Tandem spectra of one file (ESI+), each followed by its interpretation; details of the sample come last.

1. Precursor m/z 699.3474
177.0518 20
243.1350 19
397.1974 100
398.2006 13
Tentative formulas, best first: C40H52NaO9+ (score 0.12, explains 95%). RT = 335 s

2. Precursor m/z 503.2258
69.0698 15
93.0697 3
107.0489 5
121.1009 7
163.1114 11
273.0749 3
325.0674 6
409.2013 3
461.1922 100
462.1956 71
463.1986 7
Small ions: 163.1114 C11H15O+, 121.1009 C9H13+, 107.0489 C7H7O+, 69.0698 C5H9+. RT = 365 s

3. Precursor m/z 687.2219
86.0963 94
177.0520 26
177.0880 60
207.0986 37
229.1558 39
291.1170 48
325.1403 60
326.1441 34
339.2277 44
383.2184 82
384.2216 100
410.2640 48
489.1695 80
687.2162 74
Small ions: 86.0963 C5H12N+. RT = 342 s

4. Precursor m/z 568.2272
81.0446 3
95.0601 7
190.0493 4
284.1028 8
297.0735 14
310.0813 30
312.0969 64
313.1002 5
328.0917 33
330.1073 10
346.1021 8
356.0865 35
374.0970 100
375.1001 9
Tentative formulas, best first: C29H34N3O9+ (score 0.17, explains 92%). Small ions: 95.0601 C5H7N2+. RT = 326 s

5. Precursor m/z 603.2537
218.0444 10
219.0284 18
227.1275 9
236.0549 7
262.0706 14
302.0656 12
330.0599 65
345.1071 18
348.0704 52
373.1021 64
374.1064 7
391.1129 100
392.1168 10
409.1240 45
Assigned ions: 409.1240 C18H21N2O9+, 391.1129 C18H19N2O8+, 373.1021 C18H17N2O7+, 348.0704 C16H14NO8+, 345.1071 C17H17N2O6+, 330.0599 C16H12NO7+. Ion formula probably C30H39N2O11+. RT = 348 s

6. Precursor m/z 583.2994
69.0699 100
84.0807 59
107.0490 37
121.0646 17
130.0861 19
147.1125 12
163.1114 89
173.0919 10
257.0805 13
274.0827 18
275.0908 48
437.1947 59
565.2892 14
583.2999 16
Ion formula probably C32H43N2O8+. RT = 295 s

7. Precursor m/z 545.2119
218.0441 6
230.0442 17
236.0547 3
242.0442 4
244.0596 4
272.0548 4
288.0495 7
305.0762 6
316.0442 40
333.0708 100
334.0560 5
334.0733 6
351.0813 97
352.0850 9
Main product ions: 351.0813 C15H15N2O8+, 333.0708 C15H13N2O7+, 316.0442 C15H10NO7+, 288.0495 C14H10NO6+, 230.0442 C12H8NO4+, 218.0441 C11H8NO4+. Ion formula probably C27H33N2O10+. RT = 351 s.
Possible structures for C27H29NO10 [M+NH4]+ (probability): Esorubicin, COc1cccc2c1C(=O)c1c(O)c3c(c(O)c1C2=O)CC(O)(C(=O)CO)CC3OC1CC(N)CC(C)O1, p=24%; other, p=76%

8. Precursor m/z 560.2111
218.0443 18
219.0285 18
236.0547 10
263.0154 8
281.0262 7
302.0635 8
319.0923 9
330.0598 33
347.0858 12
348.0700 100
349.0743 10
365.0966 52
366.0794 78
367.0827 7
No confident match or formula. RT = 359 s

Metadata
Source: Alternaria
Instrument: Q Exactive
Time: 3 weeks
Method: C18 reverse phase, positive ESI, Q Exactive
Material: fungal culture extract
Extract: ethyl acetate
Title: Chemical and Genetic Fungal Diversity
